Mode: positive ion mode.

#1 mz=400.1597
strong (>30%): 207.101 [C12H15O3+]
medium (5-30%): 151.039 [C8H7O3+] 189.090 [C12H13O2+] 190.985 191.001 262.734 341.412
weak (<5%): 143.022 191.017 343.162 365.120
What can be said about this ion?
Likely formula C18H22O9 ([M+NH4]+, ion C18H26NO9+). Confidence 0.81. RT 6.3 min.

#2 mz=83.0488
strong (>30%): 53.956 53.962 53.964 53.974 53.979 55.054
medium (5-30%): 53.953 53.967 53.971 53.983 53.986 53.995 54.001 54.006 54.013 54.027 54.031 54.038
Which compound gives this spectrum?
Best ion formula, uncertain: C5H7O+. May be an in-source fragment. Much of the strong signal is not assigned to this ion. RT 4.0 min.

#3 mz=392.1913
strong (>30%): 181.122 [C11H17O2+] 357.153 [C17H25O8+ loss of H2O + NH3]
medium (5-30%): 121.101 [C9H13+] 143.029 199.132 [C11H19O3+] 339.143 [C17H23O7+ loss of 2 H2O + NH3] 341.379
weak (<5%): 99.044 [C5H7O2+] 128.963 163.111 [C11H15O+] 375.163 [C17H27O9+ loss of NH3]
Best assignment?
Likely formula C17H26O9 ([M+NH4]+, ion C17H30NO9+). Confidence 0.81. RT 6.4 min.
Possible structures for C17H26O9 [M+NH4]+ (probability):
- COC(=O)C1C(C=C(C)COC2OC(C(=O)O)C(O)C(O)C2O)C1(C)C: 18%
- not listed: 82%

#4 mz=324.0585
strong (>30%): 192.017 [C4H7N3O4P+]
medium (5-30%): 128.924 128.976 129.021 143.023 192.773 262.737
weak (<5%): 114.987 128.883 128.899
What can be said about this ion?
Best ion formula, uncertain: C9H15N3O8P+. Confidence 0.85. RT 2.1 min.

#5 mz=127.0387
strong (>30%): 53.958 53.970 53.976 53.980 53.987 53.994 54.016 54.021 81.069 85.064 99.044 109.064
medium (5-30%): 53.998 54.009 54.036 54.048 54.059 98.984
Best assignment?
Best ion formula, uncertain: C6H7O3+. Much of the strong signal is not assigned to this ion. RT 2.4 min.

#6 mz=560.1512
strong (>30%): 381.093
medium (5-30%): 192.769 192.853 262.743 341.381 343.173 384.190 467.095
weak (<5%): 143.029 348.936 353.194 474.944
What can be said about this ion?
Candidate ion formulas, none certain: C26H30N3O7S2+ (score 0.11, explains 47%). RT 4.8 min.

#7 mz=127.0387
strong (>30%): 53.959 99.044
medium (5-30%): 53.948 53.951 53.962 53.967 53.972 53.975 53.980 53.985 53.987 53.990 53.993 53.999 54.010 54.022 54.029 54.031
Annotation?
Best ion formula, uncertain: C6H7O3+. Much of the strong signal is not assigned to this ion. RT 3.9 min.

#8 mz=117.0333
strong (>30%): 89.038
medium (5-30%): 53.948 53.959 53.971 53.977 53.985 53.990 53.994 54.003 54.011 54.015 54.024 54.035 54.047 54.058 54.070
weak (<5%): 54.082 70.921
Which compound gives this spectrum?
Best ion formula, uncertain: C8H5O+. Much of the strong signal is not assigned to this ion. RT 5.2 min.

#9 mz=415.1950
strong (>30%): 239.163 [C14H23O3+] 341.394 397.184 [C20H29O8+ loss of H2O]
medium (5-30%): 128.895 128.911 128.937 128.947 128.994 129.036 143.032 192.796 203.143 [C14H19O+] 221.153 [C14H21O2+] 239.067 262.760 307.676 343.194 348.928
Identity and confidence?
Likely formula C20H30O9 ([M+H]+, ion C20H31O9+). A better scan would help confirm this. Confidence 0.72. RT 5.8 min.

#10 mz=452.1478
strong (>30%): 331.128 [C17H19N2O5+] 341.361 363.101 [C17H19N2O5S+ loss of C3H7NO2]
medium (5-30%): 128.930 128.950 129.000 [C5H5O2S+] 129.051 143.029 262.733 307.672 333.144 [C17H21N2O5+] 341.251 341.312 343.164 [C19H23N2O4+] 348.921 365.116 [C17H21N2O5S+ loss of C3H5NO2] 434.138 [C20H24N3O6S+ loss of H2O] 435.121 [C20H23N2O7S+ loss of NH3]
Annotation?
Best ion formula, uncertain: C20H26N3O7S+. Confidence 0.57. RT 5.6 min.

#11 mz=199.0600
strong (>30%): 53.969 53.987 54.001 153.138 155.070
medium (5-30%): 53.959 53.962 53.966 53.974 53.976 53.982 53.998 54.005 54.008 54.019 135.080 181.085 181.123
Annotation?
Best ion formula, uncertain: C9H11O5+. Much of the strong signal is not assigned to this ion. RT 4.1 min.

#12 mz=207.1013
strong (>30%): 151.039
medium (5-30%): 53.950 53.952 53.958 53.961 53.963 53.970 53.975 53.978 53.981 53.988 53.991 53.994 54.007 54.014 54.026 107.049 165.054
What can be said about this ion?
Likely formula C12H14O3 ([M+H]+, ion C12H15O3+). Much of the strong signal is not assigned to this ion. RT 7.3 min.

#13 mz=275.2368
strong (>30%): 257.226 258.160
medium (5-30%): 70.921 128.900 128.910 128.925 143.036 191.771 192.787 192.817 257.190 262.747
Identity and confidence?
Best ion formula, uncertain: C19H31O+. Much of the strong signal is not assigned to this ion. RT 8.2 min.

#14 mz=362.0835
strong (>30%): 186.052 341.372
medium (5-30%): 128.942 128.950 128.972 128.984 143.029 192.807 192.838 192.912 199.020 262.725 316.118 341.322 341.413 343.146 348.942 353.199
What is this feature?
Best ion formula, uncertain: C15H17NNaO8+. This ion alone may not settle the call. Much of the strong signal is not assigned to this ion. RT 4.4 min.

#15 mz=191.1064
strong (>30%): 145.101 [C11H13+ loss of CH2O2]
medium (5-30%): 53.966 53.978 53.993 54.000 54.026 117.070 [C9H9+ loss of C3H6O2] 163.075 [C10H11O2+ loss of C2H4] 173.096 [C12H13O+ loss of H2O]
weak (<5%): 54.003
What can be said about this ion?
Likely formula C12H14O2 ([M+H]+, ion C12H15O2+). Confidence 0.81. RT 6.5 min.

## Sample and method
Species: Homo sapiens
Instrument: LTQ Orbitrap
Material: urine
Treatment: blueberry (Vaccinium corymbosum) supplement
Time: 120 min
Method: positive ionization, DDA, LTQ Orbitrap
Data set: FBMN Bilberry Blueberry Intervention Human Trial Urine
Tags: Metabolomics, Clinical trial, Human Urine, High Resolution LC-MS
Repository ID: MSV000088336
